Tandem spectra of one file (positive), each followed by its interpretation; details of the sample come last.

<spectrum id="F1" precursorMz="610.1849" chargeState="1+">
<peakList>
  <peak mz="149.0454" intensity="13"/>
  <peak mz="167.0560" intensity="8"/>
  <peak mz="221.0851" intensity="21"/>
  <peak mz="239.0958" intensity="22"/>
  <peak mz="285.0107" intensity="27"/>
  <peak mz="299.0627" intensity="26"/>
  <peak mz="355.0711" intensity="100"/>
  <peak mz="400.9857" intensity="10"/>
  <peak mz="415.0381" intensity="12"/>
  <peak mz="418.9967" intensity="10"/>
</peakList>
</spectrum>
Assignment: Likely siloxane background ion. Confidence 0.95. Observed at 20.7 min.

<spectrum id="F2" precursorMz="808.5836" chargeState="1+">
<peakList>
  <peak mz="95.0858" intensity="2"/>
  <peak mz="146.9823" intensity="100" annotation="C2H5NaO4P+"/>
  <peak mz="184.0739" intensity="3"/>
  <peak mz="265.2535" intensity="4" annotation="C18H33O+"/>
  <peak mz="467.2549" intensity="6" annotation="C23H41NaO6P+"/>
  <peak mz="504.3468" intensity="2"/>
  <peak mz="603.5368" intensity="45"/>
  <peak mz="625.5187" intensity="77"/>
  <peak mz="749.5115" intensity="24" annotation="C41H75NaO8P+ (loss of C3H9N)"/>
  <peak mz="808.5853" intensity="9" annotation="C44H84NNaO8P+ (precursor)"/>
</peakList>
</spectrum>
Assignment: Composition C44H84NNaO8P+; not identified further. Confidence 0.95. Observed at 20.7 min.

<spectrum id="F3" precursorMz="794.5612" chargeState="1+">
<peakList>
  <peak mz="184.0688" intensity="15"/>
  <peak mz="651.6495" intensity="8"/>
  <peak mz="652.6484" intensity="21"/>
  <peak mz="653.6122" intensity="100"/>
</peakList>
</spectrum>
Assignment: Tentatively the lipid PE 40:6 (C45H78NO8P, [M+H]+). The selected precursor is its M+2 isotope peak. Confidence 0.57. Observed at 20.8 min.

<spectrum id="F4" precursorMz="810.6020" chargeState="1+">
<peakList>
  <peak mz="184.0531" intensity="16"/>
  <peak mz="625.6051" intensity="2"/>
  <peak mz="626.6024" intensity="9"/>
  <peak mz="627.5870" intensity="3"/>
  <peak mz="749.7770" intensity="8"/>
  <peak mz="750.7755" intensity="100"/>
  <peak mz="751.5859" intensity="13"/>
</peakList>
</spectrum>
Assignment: Ion formula probably C46H85NO8P+. This scan alone may not settle the call. Much of the strong signal is not assigned to this ion. Observed at 20.8 min.

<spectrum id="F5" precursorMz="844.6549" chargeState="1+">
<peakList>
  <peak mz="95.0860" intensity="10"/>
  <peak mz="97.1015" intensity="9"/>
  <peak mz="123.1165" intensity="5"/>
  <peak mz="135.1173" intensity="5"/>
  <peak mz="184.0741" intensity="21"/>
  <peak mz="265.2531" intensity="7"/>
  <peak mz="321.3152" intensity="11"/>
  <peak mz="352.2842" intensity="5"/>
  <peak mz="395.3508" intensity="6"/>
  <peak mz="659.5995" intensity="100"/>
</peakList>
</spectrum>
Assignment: Low-mass fragments fit 135.1173 C10H15+, 97.1015 C7H13+, 95.0860 C7H11+. No formula scored well. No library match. Observed at 20.9 min.

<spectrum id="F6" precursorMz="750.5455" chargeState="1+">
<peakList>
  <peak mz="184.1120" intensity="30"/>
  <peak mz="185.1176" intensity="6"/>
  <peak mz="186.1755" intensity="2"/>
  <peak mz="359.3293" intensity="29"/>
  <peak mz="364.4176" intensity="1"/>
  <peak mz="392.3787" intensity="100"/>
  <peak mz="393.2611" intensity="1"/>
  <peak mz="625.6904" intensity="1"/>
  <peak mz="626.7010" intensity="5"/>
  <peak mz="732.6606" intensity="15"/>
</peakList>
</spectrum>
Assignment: Ion formula probably C43H77NO7P+. This scan alone may not settle the call. Much of the strong signal is not assigned to this ion. Observed at 20.9 min.

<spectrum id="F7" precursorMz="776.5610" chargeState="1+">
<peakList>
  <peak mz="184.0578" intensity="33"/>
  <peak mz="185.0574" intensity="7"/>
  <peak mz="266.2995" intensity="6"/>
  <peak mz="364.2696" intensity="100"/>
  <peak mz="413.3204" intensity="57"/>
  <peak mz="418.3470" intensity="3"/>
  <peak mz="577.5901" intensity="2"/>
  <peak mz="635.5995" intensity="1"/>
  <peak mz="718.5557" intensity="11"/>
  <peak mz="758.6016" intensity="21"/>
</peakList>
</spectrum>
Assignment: Ion formula probably C45H79NO7P+. Observed at 21.0 min.

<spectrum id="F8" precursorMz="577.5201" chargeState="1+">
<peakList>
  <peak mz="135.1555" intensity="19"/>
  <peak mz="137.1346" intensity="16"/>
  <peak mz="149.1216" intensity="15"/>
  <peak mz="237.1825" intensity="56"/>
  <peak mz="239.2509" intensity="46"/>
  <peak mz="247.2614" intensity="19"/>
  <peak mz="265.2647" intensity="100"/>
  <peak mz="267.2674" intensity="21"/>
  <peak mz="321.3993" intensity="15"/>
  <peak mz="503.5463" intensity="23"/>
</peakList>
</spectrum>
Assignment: Composition C37H69O4+; not identified further. This scan alone may not settle the call. Much of the strong signal is not assigned to this ion. Observed at 21.1 min.

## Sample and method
Organism or sample type: Homo sapiens
MS platform: LTQ Orbitrap Velos
Material: cells
Time: 48 h
Strain: HEK293T
Treatment: viral protein NSP10 plasmid
Study: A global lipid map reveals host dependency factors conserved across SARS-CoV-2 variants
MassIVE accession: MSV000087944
